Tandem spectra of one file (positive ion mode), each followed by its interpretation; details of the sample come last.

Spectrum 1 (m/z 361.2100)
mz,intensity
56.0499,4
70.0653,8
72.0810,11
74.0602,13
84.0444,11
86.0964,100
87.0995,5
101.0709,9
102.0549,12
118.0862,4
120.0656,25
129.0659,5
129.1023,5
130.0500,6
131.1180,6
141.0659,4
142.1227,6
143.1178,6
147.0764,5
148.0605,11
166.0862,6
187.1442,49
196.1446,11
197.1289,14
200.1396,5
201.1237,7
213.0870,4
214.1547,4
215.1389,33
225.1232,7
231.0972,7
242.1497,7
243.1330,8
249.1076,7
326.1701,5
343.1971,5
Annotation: Tentatively Leu-Gln-Thr, CC(C)CC(N)C(=O)NC(CCC(N)=O)C(=O)NC(C(=O)O)C(C)O or a related isomer (C15H28N4O6, [M+H]+). RT = 35 s.
Ranked candidates for C15H28N4O6 [M+H]+: 0.33 Leu-Gln-Thr, CC(C)CC(N)C(=O)NC(CCC(N)=O)C(=O)NC(C(=O)O)C(C)O; 0.05 Leu-Thr-Gln, CC(C)CC(N)C(=O)NC(C(=O)NC(CCC(N)=O)C(=O)O)C(C)O; 0.05 Ile-Gln-Thr, CCC(C)C(N)C(=O)NC(CCC(N)=O)C(=O)NC(C(=O)O)C(C)O; 0.57 something else
Peak formulas, by exact mass: 56.0499: C3H6N+; 70.0653: C4H8N+; 72.0810: C4H10N+; 74.0602: C3H8NO+; 84.0444: C4H6NO+; 86.0964: C5H12N+; 101.0709: C4H9N2O+; 102.0549: C4H8NO2+; 120.0656: C4H10NO3+; 129.0659: C5H9N2O2+; 129.1023: C6H13N2O+; 130.0500: C5H8NO3+; 131.1180: C6H15N2O+; 142.1227: C8H16NO+; 143.1178: C7H15N2O+; 147.0764: C5H11N2O3+; 148.0605: C5H10NO4+; 166.0862: C9H12NO2+; 187.1442: C9H19N2O2+; 196.1446: C10H18N3O+; 197.1289: C10H17N2O2+; 200.1396: C9H18N3O2+; 201.1237: C9H17N2O3+; 213.0870: C9H13N2O4+; 214.1547: C10H20N3O2+; 215.1389: C10H19N2O3+; 225.1232: C11H17N2O3+; 231.0972: C9H15N2O5+; 242.1497: C11H20N3O3+; 243.1330: C11H19N2O4+; 249.1076: C9H17N2O6+; 326.1701: C15H24N3O5+ (H2O + NH3 lost); 343.1971: C15H27N4O5+ (H2O lost)

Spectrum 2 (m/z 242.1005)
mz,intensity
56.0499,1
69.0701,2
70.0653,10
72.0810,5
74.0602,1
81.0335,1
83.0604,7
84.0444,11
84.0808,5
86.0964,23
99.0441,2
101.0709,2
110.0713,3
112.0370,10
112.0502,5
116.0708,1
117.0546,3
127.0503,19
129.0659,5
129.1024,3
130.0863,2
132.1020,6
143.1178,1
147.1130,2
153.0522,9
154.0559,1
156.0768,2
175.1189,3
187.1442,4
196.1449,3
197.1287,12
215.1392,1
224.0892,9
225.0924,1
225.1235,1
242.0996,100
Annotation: Tentatively pantothenic acid, CC(C)(CO)C(O)C(=O)NCCC(=O)O (C9H17NO5, [M+Na]+). RT = 38 s.
Ranked candidates for C9H17NO5 [M+Na]+: 0.57 pantothenic acid, CC(C)(CO)C(O)C(=O)NCCC(=O)O; 0.43 something else
Peak formulas, by exact mass: 69.0701: C5H9+; 70.0653: C4H8N+; 72.0810: C4H10N+; 74.0602: C3H8NO+; 81.0335: C5H5O+; 84.0444: C4H6NO+; 84.0808: C5H10N+; 86.0964: C5H12N+; 99.0441: C5H7O2+; 112.0370: C3H7NNaO2+; 116.0708: C5H10NO2+; 117.0546: C5H9O3+; 130.0863: C6H12NO2+; 132.1020: C6H14NO2+; 153.0522: C6H10NaO3+ (C3H7NO2 lost); 224.0892: C9H15NNaO4+ (H2O lost); 242.0996: precursor

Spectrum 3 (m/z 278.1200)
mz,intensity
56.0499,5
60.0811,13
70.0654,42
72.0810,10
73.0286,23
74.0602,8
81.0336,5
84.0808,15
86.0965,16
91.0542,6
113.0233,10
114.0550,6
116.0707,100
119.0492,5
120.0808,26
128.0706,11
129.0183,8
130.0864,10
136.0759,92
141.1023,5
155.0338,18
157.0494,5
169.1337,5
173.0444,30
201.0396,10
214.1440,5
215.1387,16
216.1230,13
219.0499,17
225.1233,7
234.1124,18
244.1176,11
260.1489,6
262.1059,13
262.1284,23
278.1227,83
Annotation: Small ions: 120.0808 C8H10N+, 116.0707 C5H10NO2+, 114.0550 C5H8NO2+, 91.0542 C7H7+, 86.0965 C5H12N+, 84.0808 C5H10N+, 74.0602 C3H8NO+, 73.0286 C3H5O2+, 72.0810 C4H10N+, 70.0654 C4H8N+, 60.0811 C3H10N+. RT = 39 s

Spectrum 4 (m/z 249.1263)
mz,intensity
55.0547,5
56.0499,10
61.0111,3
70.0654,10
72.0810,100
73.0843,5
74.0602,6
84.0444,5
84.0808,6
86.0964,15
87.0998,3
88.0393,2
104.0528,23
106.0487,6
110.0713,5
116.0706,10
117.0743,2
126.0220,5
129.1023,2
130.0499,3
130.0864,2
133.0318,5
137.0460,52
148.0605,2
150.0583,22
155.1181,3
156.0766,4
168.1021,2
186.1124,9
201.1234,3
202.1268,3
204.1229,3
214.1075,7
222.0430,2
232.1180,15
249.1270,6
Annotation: Likely CSCCC(NC(=O)C(N)C(C)C)C(=O)O or a close isomer (C10H20N2O3S, [M+H]+). Class: Carboxylic acids and derivatives. RT = 40 s.
Ranked candidates for C10H20N2O3S [M+H]+: 0.71 CSCCC(NC(=O)C(N)C(C)C)C(=O)O; 0.29 something else
Peak formulas, by exact mass: 55.0547: C4H7+; 56.0499: C3H6N+; 70.0654: C4H8N+; 72.0810: C4H10N+; 74.0602: C3H8NO+; 84.0444: C4H6NO+; 84.0808: C5H10N+; 86.0964: C5H12N+; 104.0528: C4H10NS+; 106.0487: C3H8NO3+; 116.0706: C5H10NO2+; 126.0220: C2H8NO3S+; 133.0318: C5H9O2S+; 150.0583: C5H12NO2S+ (C5H9NO lost); 186.1124: C9H16NO3+ (CH5NS lost); 249.1270: precursor

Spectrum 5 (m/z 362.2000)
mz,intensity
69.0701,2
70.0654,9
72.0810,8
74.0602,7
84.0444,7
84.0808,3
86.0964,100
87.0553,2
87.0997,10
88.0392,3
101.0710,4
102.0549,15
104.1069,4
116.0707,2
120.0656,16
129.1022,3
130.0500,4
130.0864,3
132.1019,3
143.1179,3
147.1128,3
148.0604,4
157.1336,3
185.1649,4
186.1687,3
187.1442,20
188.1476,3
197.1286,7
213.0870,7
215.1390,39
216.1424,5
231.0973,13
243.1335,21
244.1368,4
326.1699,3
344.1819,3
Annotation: Small ions: 120.0656 C4H10NO3+, 102.0549 C4H8NO2+, 86.0964 C5H12N+, 84.0444 C4H6NO+, 74.0602 C3H8NO+, 72.0810 C4H10N+, 70.0654 C4H8N+. RT = 40 s

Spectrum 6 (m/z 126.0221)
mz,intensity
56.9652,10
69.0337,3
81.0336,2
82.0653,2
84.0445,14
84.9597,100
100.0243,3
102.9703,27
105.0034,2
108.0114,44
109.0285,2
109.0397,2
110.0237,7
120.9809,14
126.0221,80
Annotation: The ion is C2H8NO3S+. Some main peaks are unassigned, so the spectrum may be mixed. RT = 41 s

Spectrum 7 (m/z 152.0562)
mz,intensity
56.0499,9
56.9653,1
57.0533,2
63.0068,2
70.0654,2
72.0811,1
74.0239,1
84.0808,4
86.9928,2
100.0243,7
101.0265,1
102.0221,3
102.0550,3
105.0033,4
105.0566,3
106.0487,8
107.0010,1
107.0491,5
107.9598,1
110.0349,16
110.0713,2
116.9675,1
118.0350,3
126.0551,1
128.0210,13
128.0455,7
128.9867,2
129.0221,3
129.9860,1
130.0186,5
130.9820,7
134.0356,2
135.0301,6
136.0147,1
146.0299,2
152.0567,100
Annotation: The ion is C5H6N5O+. RT = 41 s

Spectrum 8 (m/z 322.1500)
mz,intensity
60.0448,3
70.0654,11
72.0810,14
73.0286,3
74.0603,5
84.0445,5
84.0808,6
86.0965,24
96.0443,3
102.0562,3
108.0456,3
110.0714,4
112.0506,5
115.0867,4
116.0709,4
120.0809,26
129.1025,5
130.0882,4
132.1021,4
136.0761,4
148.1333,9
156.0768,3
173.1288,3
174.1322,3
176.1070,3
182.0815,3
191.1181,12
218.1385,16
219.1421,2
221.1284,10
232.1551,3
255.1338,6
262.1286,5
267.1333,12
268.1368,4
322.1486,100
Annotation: Ion C13H24NO8+, likely [M]+ of C13H24NO8; structure open. RT = 42 s.
Ranked candidates for C13H24NO8 [M]+: 0.15 C[N+](C)(C)CCOCCOC(=O)CC(O)(CC(=O)O)C(=O)O (in silico); 0.85 something else
Peak formulas, by exact mass: 60.0448: C2H6NO+; 70.0654: C4H8N+; 72.0810: C4H10N+; 73.0286: C3H5O2+; 74.0603: C3H8NO+; 84.0445: C4H6NO+; 84.0808: C5H10N+; 86.0965: C5H12N+; 96.0443: C5H6NO+; 102.0562: C4H8NO2+; 108.0456: C6H6NO+; 116.0709: C5H10NO2+; 120.0809: C8H10N+; 132.1021: C6H14NO2+; 136.0761: C8H10NO+; 148.1333: C7H18NO2+; 176.1070: C11H14NO+; 218.1385: C10H20NO4+; 232.1551: C11H22NO4+ (C2H2O4 lost); 262.1286: C11H20NO6+ (C2H4O2 lost); 322.1486: precursor

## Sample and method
Organism: Mus musculus
MS platform: Q Exactive
Preparation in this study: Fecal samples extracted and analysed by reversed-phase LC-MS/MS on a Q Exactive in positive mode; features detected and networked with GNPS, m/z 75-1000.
Time: age 16 weeks
Treatment: intermittent hypoxia and hypercapnia
Material: feces
Medium: high-fat diet
Health: obstructive sleep apnea model
Genotype: Ldlr knockout
Method: RPLC positive mode Q Exactive
Study: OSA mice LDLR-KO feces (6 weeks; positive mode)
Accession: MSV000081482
